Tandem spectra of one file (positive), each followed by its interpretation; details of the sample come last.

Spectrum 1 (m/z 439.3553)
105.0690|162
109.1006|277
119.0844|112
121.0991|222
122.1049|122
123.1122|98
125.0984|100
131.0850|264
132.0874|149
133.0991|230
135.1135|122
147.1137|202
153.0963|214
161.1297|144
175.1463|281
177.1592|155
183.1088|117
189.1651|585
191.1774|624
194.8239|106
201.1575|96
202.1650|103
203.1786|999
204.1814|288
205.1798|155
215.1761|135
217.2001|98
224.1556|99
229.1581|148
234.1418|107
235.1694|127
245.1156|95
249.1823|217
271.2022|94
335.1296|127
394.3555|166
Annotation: Ion formula C30H47O2+; adduct and structure open. Much of the strong signal is not assigned to this ion. It comes off at 5.9 min.

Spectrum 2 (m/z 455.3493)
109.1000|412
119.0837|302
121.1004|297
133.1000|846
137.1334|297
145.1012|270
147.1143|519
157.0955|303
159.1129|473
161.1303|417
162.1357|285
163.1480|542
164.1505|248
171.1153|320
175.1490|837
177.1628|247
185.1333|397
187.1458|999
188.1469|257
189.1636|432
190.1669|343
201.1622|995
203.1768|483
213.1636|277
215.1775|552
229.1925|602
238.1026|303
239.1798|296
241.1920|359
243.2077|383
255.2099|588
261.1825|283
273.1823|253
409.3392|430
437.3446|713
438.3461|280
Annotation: Ion formula C30H47O3+; adduct and structure open. It comes off at 6.0 min.
Assigned peaks: 109.1000: C8H13+ | 121.1004: C9H13+ | 133.1000: C10H13+ | 137.1334: C10H17+ | 145.1012: C11H13+ | 163.1480: C12H19+ | 171.1153: C13H15+ | 175.1490: C13H19+ | 177.1628: C13H21+ | 185.1333: C14H17+ | 189.1636: C14H21+ | 201.1622: C15H21+ | 213.1636: C16H21+ | 215.1775: C16H23+ | 239.1798: C18H23+ | 255.2099: C19H27+ | 261.1825: C17H25O2+ | 437.3446: C30H45O2+ loss of H2O

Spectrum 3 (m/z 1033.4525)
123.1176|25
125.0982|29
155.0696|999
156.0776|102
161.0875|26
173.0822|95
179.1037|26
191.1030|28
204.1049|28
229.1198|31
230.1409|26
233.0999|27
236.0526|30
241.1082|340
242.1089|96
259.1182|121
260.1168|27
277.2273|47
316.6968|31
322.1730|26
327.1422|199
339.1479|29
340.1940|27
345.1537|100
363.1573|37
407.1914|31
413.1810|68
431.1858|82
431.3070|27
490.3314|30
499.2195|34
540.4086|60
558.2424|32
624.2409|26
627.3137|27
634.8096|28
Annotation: Best ion formula, uncertain: C48H73O24+. It comes off at 6.9 min.
Assigned peaks: 155.0696: C8H11O3+ | 173.0822: C8H13O4+ | 241.1082: C12H17O5+ | 259.1182: C12H19O6+ | 327.1422: C16H23O7+ | 345.1537: C16H25O8+ | 413.1810: C20H29O9+ | 431.1858: C27H27O5+
Candidates for C48H72O24 [M+H]+, with the chance of each: CCOC1C2OC3COC1C3OC1OC3COC(C3OC3OC4COC(C4OC4OC5COC(C5OC5OC6COC(C6OC6OC7COC(C7O2)C6OCC)C5OCC)C4OCC)C3OCC)C1OCC, p=0.13 | CC(=O)C1OC2OC3C(C(C)=O)OC(OC4C(C(C)=O)OC(OC5C(C(C)=O)OC(OC6C(C(C)=O)OC(OC7C(C(C)=O)OC(OC1C(O)C2C)C(C)C7O)C(C)C6O)C(C)C5O)C(C)C4O)C(C)C3O, p=0.10 | not listed, p=0.77

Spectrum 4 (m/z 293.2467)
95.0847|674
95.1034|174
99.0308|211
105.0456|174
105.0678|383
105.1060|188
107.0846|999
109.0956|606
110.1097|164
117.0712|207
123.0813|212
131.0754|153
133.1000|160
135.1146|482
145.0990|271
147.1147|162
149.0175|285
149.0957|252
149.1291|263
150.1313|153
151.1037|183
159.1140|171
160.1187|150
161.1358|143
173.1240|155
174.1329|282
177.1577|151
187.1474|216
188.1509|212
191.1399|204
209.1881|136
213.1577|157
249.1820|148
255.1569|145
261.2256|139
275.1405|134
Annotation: Ion formula C19H33O2+; adduct and structure open. Much of the strong signal is not assigned to this ion. It comes off at 6.9 min.

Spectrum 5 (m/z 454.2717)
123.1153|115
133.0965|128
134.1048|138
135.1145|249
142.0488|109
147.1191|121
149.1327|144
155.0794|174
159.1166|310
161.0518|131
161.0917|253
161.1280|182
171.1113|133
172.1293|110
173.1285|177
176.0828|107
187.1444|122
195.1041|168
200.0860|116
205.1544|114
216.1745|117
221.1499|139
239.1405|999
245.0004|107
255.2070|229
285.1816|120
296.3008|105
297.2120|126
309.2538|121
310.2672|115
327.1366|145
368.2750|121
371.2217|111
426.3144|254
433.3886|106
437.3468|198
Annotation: Small ions: 159.1166 C12H15+, 149.1327 C11H17+, 133.0965 C5H13N2O2+. It comes off at 6.8 min.

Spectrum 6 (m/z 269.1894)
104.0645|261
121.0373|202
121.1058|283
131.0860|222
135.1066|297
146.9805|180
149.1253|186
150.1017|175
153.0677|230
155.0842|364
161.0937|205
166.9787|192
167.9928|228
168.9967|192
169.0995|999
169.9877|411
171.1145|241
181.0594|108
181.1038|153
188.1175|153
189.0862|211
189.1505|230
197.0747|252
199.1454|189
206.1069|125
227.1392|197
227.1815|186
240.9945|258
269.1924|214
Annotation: Best ion formula, uncertain: C19H25O+. Much of the strong signal is not assigned to this ion. It comes off at 6.0 min.

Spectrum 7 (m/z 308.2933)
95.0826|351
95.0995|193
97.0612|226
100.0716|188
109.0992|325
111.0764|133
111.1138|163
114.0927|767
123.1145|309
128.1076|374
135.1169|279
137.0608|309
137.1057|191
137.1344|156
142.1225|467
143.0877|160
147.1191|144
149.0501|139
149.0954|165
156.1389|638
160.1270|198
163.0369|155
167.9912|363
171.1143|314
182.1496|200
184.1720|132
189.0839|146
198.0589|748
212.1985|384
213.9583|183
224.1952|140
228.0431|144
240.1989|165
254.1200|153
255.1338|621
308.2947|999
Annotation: Best ion formula, uncertain: C20H38NO+. This spectrum alone may not be enough to confirm it. Much of the strong signal is not assigned to this ion. It comes off at 6.5 min.

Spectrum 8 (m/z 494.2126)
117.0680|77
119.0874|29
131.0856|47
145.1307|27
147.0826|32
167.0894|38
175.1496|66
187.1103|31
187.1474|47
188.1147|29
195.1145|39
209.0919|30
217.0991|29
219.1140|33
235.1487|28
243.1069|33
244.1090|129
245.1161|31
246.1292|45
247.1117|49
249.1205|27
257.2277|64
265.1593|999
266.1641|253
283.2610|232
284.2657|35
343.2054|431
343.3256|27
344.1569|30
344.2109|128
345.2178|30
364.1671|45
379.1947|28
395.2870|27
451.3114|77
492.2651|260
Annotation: Candidate ion formulas, none certain: C19H38NNaO10P+ (score 0.16, explains 83%). It comes off at 7.7 min.

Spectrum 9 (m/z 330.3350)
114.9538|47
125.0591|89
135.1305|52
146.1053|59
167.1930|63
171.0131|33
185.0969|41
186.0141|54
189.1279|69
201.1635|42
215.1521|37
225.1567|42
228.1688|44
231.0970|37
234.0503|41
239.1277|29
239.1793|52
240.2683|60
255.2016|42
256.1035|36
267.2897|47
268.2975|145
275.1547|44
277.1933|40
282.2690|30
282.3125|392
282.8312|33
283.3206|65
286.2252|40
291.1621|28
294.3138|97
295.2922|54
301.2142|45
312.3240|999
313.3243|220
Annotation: Best ion formula, uncertain: C20H44NO2+. It comes off at 6.4 min.
Assigned peaks: 240.2683: C16H34N+ loss of C4H10O2 | 268.2975: C18H38N+ loss of C2H6O2 | 294.3138: C20H40N+ loss of 2 H2O | 312.3240: C20H42NO+ loss of H2O

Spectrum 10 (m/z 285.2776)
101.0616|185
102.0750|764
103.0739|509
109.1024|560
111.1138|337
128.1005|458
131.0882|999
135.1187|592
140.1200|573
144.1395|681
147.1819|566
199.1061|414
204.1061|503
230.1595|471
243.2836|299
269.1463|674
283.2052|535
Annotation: No annotation. It comes off at 8.3 min.

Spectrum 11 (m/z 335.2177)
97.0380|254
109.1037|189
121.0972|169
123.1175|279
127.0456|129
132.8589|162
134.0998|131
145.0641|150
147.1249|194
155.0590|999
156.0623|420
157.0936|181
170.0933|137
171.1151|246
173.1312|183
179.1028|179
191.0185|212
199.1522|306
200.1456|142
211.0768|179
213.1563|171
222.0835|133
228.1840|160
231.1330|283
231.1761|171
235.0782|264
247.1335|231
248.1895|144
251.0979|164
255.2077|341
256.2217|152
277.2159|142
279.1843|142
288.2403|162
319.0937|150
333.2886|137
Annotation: Small ions: 147.1249 C5H15N4O+, 123.1175 C9H15+. It comes off at 6.2 min.

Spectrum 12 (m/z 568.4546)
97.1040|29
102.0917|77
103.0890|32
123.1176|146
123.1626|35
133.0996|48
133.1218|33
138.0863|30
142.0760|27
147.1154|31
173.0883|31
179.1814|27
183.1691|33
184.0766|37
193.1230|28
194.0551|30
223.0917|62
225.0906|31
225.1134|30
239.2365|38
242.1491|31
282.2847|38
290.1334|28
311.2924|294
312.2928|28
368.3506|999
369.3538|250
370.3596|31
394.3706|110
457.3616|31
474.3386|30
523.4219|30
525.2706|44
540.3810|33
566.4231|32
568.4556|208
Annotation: C33H62NO6+; most likely C33H61NO6 as [M+H]+. No structure assigned. It comes off at 7.5 min.
Assigned peaks: 102.0917: C5H12NO+ | 123.1176: C9H15+ | 311.2924: C20H39O2+ | 368.3506: C23H46NO2+ | 394.3706: C25H48NO2+ | 568.4556: precursor
Candidates for C33H61NO6 [M+H]+, with the chance of each: CCCCCCCCCCCCCCCCCC(=O)OCCN1C(C)(C)CC(OC(=O)CCC(=O)O)CC1(C)C (in silico), p=0.21 | not listed, p=0.79

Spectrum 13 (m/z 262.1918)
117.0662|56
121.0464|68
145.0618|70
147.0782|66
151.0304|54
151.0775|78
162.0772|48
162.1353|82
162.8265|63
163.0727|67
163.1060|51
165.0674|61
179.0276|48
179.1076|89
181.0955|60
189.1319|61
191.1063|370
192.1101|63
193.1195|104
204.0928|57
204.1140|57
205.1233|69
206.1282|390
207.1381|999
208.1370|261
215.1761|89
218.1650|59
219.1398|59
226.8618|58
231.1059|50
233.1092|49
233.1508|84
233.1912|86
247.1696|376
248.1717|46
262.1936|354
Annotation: Losses from the precursor: C4H8 to 206.1282. Candidate ion formulas, none certain: C15H24N3O+ (score 0.16, explains 53%). It comes off at 6.2 min.

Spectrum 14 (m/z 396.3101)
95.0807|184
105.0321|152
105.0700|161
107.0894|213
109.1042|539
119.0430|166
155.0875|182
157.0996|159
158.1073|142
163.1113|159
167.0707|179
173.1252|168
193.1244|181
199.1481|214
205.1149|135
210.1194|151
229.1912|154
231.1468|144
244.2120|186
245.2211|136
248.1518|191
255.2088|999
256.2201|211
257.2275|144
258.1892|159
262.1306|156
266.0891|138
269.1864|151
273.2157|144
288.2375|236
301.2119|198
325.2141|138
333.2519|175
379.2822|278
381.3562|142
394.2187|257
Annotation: Best ion formula, uncertain: C23H42NO4+. Much of the strong signal is not assigned to this ion. It comes off at 6.3 min.

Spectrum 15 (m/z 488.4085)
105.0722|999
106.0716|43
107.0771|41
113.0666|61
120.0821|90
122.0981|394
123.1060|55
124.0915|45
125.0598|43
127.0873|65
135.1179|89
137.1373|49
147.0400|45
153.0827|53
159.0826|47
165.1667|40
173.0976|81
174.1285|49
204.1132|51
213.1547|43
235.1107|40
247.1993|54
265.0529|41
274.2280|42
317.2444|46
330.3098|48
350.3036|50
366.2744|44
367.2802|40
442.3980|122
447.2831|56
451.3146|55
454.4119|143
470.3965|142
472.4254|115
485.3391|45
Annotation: Best ion formula, uncertain: C31H54NO3+. Much of the strong signal is not assigned to this ion. It comes off at 8.0 min.

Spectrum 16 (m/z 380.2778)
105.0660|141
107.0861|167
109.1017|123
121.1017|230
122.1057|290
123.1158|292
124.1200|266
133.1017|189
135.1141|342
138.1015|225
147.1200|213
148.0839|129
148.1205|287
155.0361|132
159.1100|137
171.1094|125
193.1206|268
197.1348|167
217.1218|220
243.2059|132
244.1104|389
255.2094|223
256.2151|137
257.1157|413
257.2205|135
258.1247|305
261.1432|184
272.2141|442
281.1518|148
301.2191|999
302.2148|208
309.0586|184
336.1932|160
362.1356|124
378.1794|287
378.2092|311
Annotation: Best ion formula, uncertain: C22H38NO4+. Much of the strong signal is not assigned to this ion. It comes off at 6.1 min.

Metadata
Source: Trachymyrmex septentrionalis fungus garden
Mass spectrometer: maXis
Study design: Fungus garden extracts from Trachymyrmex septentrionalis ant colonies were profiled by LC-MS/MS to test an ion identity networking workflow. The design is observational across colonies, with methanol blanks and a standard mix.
Sample metadata: latitude and longitude as deposited: 32.55 N, 82.12 W; material: fungus garden; extract: dichloromethane-methanol 2:1; method: reverse phase C18, ESI positive, maXis Q-TOF
Dataset: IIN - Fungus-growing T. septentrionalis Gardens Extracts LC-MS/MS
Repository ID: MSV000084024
